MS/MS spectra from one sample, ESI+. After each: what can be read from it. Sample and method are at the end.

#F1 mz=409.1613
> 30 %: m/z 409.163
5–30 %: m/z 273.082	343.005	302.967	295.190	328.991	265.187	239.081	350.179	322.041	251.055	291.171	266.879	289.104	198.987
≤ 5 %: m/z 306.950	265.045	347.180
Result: Ion formula probably C22H26NaO6+. This ion alone may not settle the call. RT = 5.1 min

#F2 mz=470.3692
> 30 %: m/z 453.344 [C24H45N4O4+ (NH3 lost)]	435.334 [C24H43N4O3+ (H2O + NH3 lost)]
5–30 %: m/z 454.344	210.151	326.280 [C18H36N3O2+ (C6H12N2O2 lost)]	336.227	209.166	226.192
≤ 5 %: m/z 211.152	455.350
Result: Tentatively O=C1CCCCC(=O)NCCCCCCNC(=O)CCCCC(=O)NCCCCCCN1 (C24H44N4O4, [M+NH4]+). RT = 3.3 min.
Chance of each structure for C24H44N4O4 [M+NH4]+: O=C1CCCCC(=O)NCCCCCCNC(=O)CCCCC(=O)NCCCCCCN1 0.64; other 0.36

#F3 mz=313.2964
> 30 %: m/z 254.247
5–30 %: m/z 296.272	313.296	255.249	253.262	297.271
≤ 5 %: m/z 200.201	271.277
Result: Ranked ion formulas (unconfirmed): C17H37N4O+ (score 0.65, explains 27%). Top candidate: [M+H]+ of C17H36N4O. Under C17H37N4O+: assigned ions: 254.247 C16H32NO+, 200.201 C12H26NO+. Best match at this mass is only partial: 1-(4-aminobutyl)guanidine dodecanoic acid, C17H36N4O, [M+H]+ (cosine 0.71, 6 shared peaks). RT = 5.4 min

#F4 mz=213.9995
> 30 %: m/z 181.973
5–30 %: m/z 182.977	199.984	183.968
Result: Likely inorganic or metal-containing ion. A better scan would help confirm this. RT = 4.5 min

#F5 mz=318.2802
> 30 %: m/z 219.174 [C15H23O+ (C6H13N lost)]
5–30 %: m/z 220.179	203.147	245.084	189.131	289.154
≤ 5 %: m/z 284.042	191.141	301.176	194.006
Result: Composition C21H36NO+; not identified further. A better scan would help confirm this. RT = 5.7 min

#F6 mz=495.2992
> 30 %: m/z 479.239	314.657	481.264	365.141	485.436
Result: Ion formula probably C33H39N2O2+. Much of the strong signal is not assigned to this ion. RT = 4.2 min

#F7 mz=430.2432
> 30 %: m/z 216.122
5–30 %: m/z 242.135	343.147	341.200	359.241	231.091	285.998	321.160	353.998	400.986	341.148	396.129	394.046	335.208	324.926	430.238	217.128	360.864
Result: Ion formula probably C21H36NO8+. A better scan would help confirm this. RT = 3.3 min

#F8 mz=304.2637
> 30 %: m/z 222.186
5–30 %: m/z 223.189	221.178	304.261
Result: Ranked ion formulas (unconfirmed): C20H34NO+ (score 0.73, explains 41%). Top candidate: [M+H]+ of C20H33NO. RT = 5.4 min

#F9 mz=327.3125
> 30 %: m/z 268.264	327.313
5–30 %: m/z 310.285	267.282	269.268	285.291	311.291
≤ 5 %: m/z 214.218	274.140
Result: Precursor loses NH3 to 310.285. Ranked ion formulas (unconfirmed): C18H39N4O+ (score 0.60, explains 39%). Top candidate: [M+H]+ of C18H38N4O. Under C18H39N4O+: fragments: 310.285 C18H36N3O+, 285.291 C17H37N2O+, 268.264 C17H34NO+. RT = 5.6 min

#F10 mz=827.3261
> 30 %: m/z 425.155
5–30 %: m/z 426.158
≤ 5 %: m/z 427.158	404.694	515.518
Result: Ion formula probably C44H52NaO14+. RT = 5.1 min

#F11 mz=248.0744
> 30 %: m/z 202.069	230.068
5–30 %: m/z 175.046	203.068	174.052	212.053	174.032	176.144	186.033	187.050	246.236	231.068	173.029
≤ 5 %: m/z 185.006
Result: Composition C13H14NO2S+; not identified further. A better scan would help confirm this. Much of the strong signal is not assigned to this ion. RT = 5.1 min

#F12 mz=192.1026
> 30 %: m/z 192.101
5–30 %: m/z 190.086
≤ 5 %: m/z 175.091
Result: Ion formula probably C11H14NO2+. A better scan would help confirm this. RT = 2.5 min

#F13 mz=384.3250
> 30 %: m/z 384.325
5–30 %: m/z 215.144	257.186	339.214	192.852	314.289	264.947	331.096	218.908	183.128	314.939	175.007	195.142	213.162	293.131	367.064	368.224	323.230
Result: Ion formula probably C26H42NO+. A better scan would help confirm this. Much of the strong signal is not assigned to this ion. RT = 5.6 min

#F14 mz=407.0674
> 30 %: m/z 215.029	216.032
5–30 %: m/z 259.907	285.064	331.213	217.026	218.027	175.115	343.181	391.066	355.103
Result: Ranked ion formulas (unconfirmed): C15H20ClN2O7S+ (score 0.19, explains 65%). RT = 2.3 min

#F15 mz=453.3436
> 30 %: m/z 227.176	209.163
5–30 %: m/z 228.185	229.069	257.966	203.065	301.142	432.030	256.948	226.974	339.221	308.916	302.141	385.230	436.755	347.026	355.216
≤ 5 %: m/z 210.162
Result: Ion formula probably C24H45N4O4+. A better scan would help confirm this. RT = 1.1 min

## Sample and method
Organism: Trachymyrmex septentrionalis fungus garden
MS platform: maXis
This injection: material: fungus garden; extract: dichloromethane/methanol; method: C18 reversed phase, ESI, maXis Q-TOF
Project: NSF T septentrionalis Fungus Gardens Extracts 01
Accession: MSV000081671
